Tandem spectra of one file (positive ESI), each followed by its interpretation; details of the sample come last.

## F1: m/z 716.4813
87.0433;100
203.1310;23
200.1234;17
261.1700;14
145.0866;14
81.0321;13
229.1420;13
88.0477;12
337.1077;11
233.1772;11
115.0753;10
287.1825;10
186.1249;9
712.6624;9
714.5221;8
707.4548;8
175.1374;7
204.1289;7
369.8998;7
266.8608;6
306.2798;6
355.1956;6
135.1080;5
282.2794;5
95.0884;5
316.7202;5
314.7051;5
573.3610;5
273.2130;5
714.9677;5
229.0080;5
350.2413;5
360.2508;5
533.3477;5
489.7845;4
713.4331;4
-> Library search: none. No formula scored well. Low-mass fragments fit 145.0866 C7H13O3+, 115.0753 C6H11O2+, 87.0433 C4H7O2+. tR 515 s.

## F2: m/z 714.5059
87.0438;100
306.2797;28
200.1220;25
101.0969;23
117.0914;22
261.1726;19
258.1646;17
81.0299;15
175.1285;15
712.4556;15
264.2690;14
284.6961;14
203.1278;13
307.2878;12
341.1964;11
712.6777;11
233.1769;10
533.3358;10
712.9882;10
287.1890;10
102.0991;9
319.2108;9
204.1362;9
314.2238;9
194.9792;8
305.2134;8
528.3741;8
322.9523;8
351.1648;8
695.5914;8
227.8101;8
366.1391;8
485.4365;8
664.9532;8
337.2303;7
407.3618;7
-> Tentative composition C39H73NO8P+. tR 515 s.
Peak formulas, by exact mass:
- 87.0438 C4H7O2+
- 101.0969 C6H13O+
- 117.0914 C6H13O2+
- 203.1278 C10H19O4+
- 233.1769 C15H23NO+•
- 261.1726 C16H23NO2+•
- 264.2690 C18H34N+
- 306.2797 C20H36NO+
- 485.4365 C33H57O2+
Possible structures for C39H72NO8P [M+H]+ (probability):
- 0.14 CCCCCC=CCC=CCCCCCCCC(=O)NCCOP(=O)(O)OCC(O)COC(=O)CCCCC=CCCCCCCCCC
- 0.09 CCCCCC=CCC=CCCCCCCCC(=O)NCCOP(=O)(O)OCC(O)COC(=O)CCCCCCCC=CCCCCCC
- 0.06 CCCCCC=CCC=CCCCCCCCC(=O)NCCOP(=O)(O)OCC(COC=CCCCCCCCCC(C)C)OC(=O)CC
- 0.04 CCCCCC=CCC=CCCCCCCCC(=O)NCCOP(=O)(O)OCC(COC=CCCCCCCCCCCCC)OC(C)=O
- 0.67 none of these

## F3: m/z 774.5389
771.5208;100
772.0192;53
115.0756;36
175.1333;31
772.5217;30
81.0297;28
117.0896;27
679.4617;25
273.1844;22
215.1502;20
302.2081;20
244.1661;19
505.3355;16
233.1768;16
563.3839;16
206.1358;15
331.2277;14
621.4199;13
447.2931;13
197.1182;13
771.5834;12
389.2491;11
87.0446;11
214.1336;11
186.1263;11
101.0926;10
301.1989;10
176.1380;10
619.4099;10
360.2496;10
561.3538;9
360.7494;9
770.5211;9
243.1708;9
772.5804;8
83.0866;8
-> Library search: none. No formula scored well. Low-mass fragments fit 115.0756 C6H11O2+, 87.0446 C4H7O2+. tR 518 s.

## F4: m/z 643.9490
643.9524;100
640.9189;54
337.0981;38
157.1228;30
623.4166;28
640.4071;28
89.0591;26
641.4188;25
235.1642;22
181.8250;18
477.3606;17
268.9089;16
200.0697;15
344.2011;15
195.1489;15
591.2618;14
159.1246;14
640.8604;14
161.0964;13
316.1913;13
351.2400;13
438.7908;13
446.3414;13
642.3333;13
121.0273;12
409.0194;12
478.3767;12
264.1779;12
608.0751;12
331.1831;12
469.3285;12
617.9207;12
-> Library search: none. No formula scored well. Low-mass fragments fit 157.1228 C9H17O2+, 89.0591 C4H9O2+. Possible markers: 89.0591 (polyethylene glycol unit). tR 519 s.

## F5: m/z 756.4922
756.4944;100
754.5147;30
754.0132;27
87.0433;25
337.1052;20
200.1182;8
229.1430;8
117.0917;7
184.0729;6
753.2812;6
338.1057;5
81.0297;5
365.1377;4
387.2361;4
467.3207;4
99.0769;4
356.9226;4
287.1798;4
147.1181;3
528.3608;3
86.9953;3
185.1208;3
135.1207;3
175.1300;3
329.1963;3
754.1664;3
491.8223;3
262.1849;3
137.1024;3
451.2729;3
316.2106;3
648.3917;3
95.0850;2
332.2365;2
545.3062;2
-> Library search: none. No formula scored well. Low-mass fragments fit 117.0917 C6H13O2+, 95.0850 C7H11+, 87.0433 C4H7O2+. tR 522 s.

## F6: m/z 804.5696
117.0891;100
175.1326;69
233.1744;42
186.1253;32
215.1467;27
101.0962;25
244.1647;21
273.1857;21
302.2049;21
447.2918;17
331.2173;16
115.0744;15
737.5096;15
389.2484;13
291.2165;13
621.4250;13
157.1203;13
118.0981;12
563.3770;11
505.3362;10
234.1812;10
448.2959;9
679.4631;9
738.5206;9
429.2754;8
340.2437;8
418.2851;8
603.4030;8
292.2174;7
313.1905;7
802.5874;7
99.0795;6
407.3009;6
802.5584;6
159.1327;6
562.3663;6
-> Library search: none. No formula scored well. Low-mass fragments fit 118.0981 C4H12N3O+, 101.0962 C6H13O+. tR 522 s.

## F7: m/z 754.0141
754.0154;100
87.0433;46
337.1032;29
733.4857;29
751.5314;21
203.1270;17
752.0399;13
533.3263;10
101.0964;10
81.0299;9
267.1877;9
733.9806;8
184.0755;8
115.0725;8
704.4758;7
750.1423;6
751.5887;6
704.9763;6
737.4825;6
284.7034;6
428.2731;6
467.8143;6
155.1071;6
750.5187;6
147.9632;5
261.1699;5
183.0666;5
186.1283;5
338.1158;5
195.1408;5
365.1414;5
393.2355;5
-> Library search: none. No formula scored well. Low-mass fragments fit 155.1071 C9H15O2+, 101.0964 C6H13O+, 87.0433 C4H7O2+. tR 523 s.

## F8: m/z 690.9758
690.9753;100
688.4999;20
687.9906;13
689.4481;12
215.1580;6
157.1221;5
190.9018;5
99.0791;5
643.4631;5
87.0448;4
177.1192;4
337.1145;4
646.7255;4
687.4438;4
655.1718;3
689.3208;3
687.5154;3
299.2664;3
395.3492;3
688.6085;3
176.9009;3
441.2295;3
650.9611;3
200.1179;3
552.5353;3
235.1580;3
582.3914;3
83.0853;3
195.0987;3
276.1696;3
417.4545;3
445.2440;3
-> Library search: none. No formula scored well. Low-mass fragments fit 87.0448 C4H7O2+, 83.0853 C6H11+. tR 523 s.

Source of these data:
Sample origin: Homo sapiens
MS platform: maXis
Study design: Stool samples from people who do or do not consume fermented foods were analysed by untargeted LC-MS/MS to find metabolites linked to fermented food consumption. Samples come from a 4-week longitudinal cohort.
Material: feces
Title: Danone fermentation study
Repository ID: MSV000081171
